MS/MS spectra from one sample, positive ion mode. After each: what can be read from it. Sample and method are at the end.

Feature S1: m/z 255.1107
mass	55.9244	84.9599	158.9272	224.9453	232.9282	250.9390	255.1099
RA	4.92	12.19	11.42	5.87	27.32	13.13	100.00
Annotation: Reads as inorganic or metal-containing ion. RT = 3.7 min

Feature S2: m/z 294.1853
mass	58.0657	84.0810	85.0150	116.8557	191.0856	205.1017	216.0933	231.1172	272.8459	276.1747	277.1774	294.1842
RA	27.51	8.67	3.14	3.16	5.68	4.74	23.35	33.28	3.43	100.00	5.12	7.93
ion	C3H8N+ dimethyliminium	C5H10N+	-	-	C15H11+	C16H13+ (C4H11NO lost)	C17H12+•	C18H15+ (C2H9NO lost)	-	C20H22N+ (H2O lost)	-	C20H24NO+ precursor
Annotation: Likely E-10-Hydroxyamitriptyline, CN(C)CCC=C1c2ccccc2CC(O)c2ccccc21 (C20H23NO, [M+H]+). RT = 3.3 min.
Possible structures for C20H23NO [M+H]+ (probability): E-10-Hydroxyamitriptyline, CN(C)CCC=C1c2ccccc2CC(O)c2ccccc21 (0.72); CN(C)CCCC1(O)c2ccccc2C=Cc2ccccc21 (0.05); not listed (0.23)

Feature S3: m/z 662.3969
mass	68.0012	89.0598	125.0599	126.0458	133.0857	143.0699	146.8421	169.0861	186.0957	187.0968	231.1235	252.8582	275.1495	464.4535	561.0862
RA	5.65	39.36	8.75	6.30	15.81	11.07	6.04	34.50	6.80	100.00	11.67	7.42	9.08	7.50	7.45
ion	-	C4H9O2+	C7H9O2+	-	C6H13O3+	C7H11O3+	-	C9H13O3+	-	C9H15O4+	C11H19O5+	-	C13H23O6+	-	-
Annotation: C29H60NO15+; most likely C29H56O15 as [M+NH4]+. No structure assigned. RT = 3.7 min.
Possible structures for C29H56O15 [M+NH4]+ (probability): O=C(O)CCCCCC(=O)OCCOCCOCCOCCOCCOCCOCCOCCOCCOCCOCCO (in silico) (0.06); O=C(CCCCCC(=O)OCCOCCOCCOCCOCCOCCO)OCCOCCOCCOCCOCCO (in silico) (0.04); not listed (0.90)

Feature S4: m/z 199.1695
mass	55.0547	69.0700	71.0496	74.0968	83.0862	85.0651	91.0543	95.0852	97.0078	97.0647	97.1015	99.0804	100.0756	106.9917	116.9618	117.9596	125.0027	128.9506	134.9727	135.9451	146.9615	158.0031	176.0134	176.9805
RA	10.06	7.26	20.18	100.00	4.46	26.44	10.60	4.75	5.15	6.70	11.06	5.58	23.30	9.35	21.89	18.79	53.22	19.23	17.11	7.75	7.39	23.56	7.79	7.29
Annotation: C12H23O2+; most likely C12H22O2 as [M+H]+. No structure assigned. Some main peaks are unassigned, so the spectrum may be mixed. RT = 3.4 min

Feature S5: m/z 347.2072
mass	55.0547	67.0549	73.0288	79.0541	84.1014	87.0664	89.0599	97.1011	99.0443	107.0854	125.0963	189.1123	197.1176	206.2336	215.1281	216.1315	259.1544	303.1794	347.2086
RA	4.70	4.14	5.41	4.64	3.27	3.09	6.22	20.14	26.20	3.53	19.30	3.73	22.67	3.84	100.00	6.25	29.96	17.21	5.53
ion	C4H7+	C5H7+	C3H5O2+	C6H7+	-	-	C4H9O2+	C7H13+	C5H7O2+	-	C8H13O+	-	C11H17O3+	-	C11H19O4+	-	C13H23O5+ (C4H8O2 lost)	C15H27O6+ (C2H4O lost)	C17H31O7+ precursor
Annotation: C17H31O7+; most likely C17H30O7 as [M+H]+. No structure assigned. RT = 3.8 min.
Possible structures (probability): 1,4,7,10,13-pentaoxacyclodocosane-14,22-dione, O=C1CCCCCCCC(=O)OCCOCCOCCOCCO1 as [M+H]+ (0.48); bis[2-(2-hydroxyethoxy)ethyl] nonanedioate, O=C(CCCCCCCC(=O)OCCOCCO)OCCOCCO as [M+H-H2O]+ (0.10); not listed (0.42)

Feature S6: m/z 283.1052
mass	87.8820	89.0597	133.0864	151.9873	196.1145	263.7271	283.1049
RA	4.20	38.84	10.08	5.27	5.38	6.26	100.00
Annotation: [M+Na]+ of C14H16N2O3; a weak lead is cyclo(tyrosyl-prolyl), O=C1NC(Cc2ccc(O)cc2)C(=O)N2CCCC12 or something close to it. RT = 3.3 min.
Possible structures for C14H16N2O3 [M+Na]+ (probability): cyclo(tyrosyl-prolyl), O=C1NC(Cc2ccc(O)cc2)C(=O)N2CCCC12 (0.64); not listed (0.36)

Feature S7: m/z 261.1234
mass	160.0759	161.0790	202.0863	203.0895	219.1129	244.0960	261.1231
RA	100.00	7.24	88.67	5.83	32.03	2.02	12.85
ion	C10H10NO+	-	C12H12NO2+ (C2H5NO lost)	-	C12H15N2O2+ (C2H2O lost)	-	C14H17N2O3+ precursor
Annotation: [M+H]+ of C14H16N2O3; best candidate, uncertain: N-Acetyl-5-acetoxytryptamine, CC(=O)NCCc1c[nH]c2ccc(OC(C)=O)cc12. RT = 3.3 min.
Possible structures for C14H16N2O3 [M+H]+ (probability): N-Acetyl-5-acetoxytryptamine, CC(=O)NCCc1c[nH]c2ccc(OC(C)=O)cc12 (0.64); not listed (0.36)

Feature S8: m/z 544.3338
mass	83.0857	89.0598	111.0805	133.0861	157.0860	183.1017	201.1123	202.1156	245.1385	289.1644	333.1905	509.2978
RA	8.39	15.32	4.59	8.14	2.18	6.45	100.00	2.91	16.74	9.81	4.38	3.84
ion	C6H11+	C4H9O2+	C7H11O+	C6H13O3+	-	C10H15O3+	C10H17O4+	-	C12H21O5+	C14H25O6+	-	-
Annotation: [M+NH4]+ of C24H46O12; best candidate, uncertain: O=C(CCCCCCC(=O)OCCOCCOCCOCCO)OCCOCCOCCOCCO. RT = 3.7 min.
Possible structures for C24H46O12 [M+NH4]+ (probability): O=C(CCCCCCC(=O)OCCOCCOCCOCCO)OCCOCCOCCOCCO (0.62); not listed (0.38)

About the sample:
Instrument: Q Exactive
Preparation in this study: Sigma standard mixtures with sulfadimethoxine as internal standard; C18 reversed-phase UHPLC on Thermo Q Exactive, LC-MS/MS, 5 µL injection.
Material: Sigma chemical standard mixture
Run type: standard
Method: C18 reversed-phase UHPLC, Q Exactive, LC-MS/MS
Dataset: ONR - Primary - Standards
